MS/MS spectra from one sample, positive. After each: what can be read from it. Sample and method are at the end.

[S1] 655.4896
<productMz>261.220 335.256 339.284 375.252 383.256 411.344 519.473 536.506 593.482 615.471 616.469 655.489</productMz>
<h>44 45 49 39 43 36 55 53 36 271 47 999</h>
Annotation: Best ion formula, uncertain: C39H68NaO6+. A better scan would help confirm this. Eluted at 20.4 min.

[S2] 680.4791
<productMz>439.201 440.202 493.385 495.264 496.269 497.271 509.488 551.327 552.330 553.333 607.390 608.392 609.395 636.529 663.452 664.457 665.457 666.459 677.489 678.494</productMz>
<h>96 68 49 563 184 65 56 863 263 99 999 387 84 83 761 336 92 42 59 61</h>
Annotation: Likely Tris(2,4-di-tert-butylphenyl)phosphate, CC(C)(C)c1ccc(OP(=O)(Oc2ccc(C(C)(C)C)cc2C(C)(C)C)Oc2ccc(C(C)(C)C)cc2C(C)(C)C)c(C(C)(C)C)c1 (C42H63O4P, [M+NH4]+). Class: Organic phosphoric acids and derivatives. Eluted at 19.5 min.
Peak assignments: 439.201: C26H32O4P+ | 495.264: C30H40O4P+ | 551.327: C34H48O4P+ | 607.390: C38H56O4P+ (C4H11N lost) | 663.452: C42H64O4P+ (NH3 lost)
Structure candidates for C42H63O4P [M+NH4]+, most likely first: Tris(2,4-di-tert-butylphenyl)phosphate, CC(C)(C)c1ccc(OP(=O)(Oc2ccc(C(C)(C)C)cc2C(C)(C)C)Oc2ccc(C(C)(C)C)cc2C(C)(C)C)c(C(C)(C)C)c1: 74% | none of these: 26%

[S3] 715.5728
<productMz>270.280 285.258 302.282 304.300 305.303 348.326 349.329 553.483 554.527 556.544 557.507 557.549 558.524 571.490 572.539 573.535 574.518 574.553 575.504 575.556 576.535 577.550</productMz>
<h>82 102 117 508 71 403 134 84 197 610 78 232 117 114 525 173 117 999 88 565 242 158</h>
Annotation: A weak lead: PE-Cer 38:2;O2, C40H79N2O6P, [M+H]+. Eluted at 18.9 min.
Peak assignments: 270.280: C17H36NO+ | 285.258: C21H33+ | 302.282: C21H36N+ | 304.300: C21H38N+ | 348.326: C23H42NO+ | 554.527: C38H68NO+ | 556.544: C38H70NO+ | 557.507: C34H70O3P+ | 558.524: C37H68NO2+ | 572.539: C38H70NO2+ | 574.518: C37H68NO3+ | 574.553: C38H72NO2+ | 576.535: C37H70NO3+

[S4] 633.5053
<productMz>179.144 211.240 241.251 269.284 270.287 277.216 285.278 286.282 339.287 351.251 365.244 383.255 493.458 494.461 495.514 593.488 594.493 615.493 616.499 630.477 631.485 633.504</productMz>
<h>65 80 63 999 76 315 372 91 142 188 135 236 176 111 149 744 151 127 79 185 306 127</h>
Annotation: Best ion formula, uncertain: C39H69O6+. Eluted at 20.4 min.
Peak assignments: 179.144: C12H19O+ | 211.240: C15H31+ | 269.284: C18H37O+ | 277.216: C18H29O2+ | 285.278: C18H37O2+ | 339.287: C21H39O3+ | 351.251: C21H35O4+ | 493.458: C32H61O3+ | 615.493: C39H67O5+ (H2O lost) | 633.504: C39H69O6+ precursor

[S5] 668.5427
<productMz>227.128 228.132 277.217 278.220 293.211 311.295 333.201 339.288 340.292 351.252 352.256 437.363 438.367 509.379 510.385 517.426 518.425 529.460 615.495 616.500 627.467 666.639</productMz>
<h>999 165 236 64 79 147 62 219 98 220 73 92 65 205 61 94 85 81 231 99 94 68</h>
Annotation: Best ion formula, uncertain: C39H74NO7+. Eluted at 19.1 min.
Peak assignments: 227.128: C12H19O4+ | 277.217: C18H29O2+ | 293.211: C18H29O3+ | 311.295: C20H39O2+ | 339.288: C21H39O3+ | 351.252: C21H35O4+ | 437.363: C27H49O4+ | 615.495: C39H67O5+ (2 H2O + NH3 lost)

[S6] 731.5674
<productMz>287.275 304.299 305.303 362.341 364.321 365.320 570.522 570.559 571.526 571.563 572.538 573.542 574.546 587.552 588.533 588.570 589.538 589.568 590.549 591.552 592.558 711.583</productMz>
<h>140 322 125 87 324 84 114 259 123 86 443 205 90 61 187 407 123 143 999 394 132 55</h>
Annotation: A weak lead: PE-Cer 38:2;O3, C40H79N2O7P, [M+H]+. Eluted at 18.6 min.
Peak assignments: 287.275: C21H35+ | 304.299: C21H38N+ | 362.341: C24H44NO+ | 364.321: C23H42NO2+ | 570.559: C39H72NO+ | 572.538: C38H70NO2+ | 588.533: C38H70NO3+ | 588.570: C39H74NO2+ | 590.549: C38H72NO3+

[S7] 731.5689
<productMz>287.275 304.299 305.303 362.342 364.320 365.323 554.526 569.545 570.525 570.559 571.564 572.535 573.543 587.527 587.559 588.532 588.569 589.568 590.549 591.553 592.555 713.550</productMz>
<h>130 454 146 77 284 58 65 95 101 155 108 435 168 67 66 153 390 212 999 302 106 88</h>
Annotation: A weak lead: PE-Cer 38:2;O3, C40H79N2O7P, [M+H]+. Eluted at 19.3 min.
Peak assignments: 287.275: C21H35+ | 304.299: C21H38N+ | 362.342: C24H44NO+ | 364.320: C23H42NO2+ | 570.525: C38H68NO2+ | 570.559: C39H72NO+ | 571.564: C36H75O4+ | 588.569: C39H74NO2+ | 590.549: C38H72NO3+

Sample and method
Sample origin: Sorangium cellulosum
MS platform: maXis 4G
Study design: Method development for SPL-MS2, a data acquisition approach for LC-MS2 of myxobacterial extracts, compared with standard auto-MS2. Two Sorangium cellulosum strains were grown in several media, and extracts pooled from three biological replicates were measured in technical triplicate, together with medium blanks.
Sample: method: auto-MS2; extract: culture extract; medium: A medium; strain: So ceGT47
Project: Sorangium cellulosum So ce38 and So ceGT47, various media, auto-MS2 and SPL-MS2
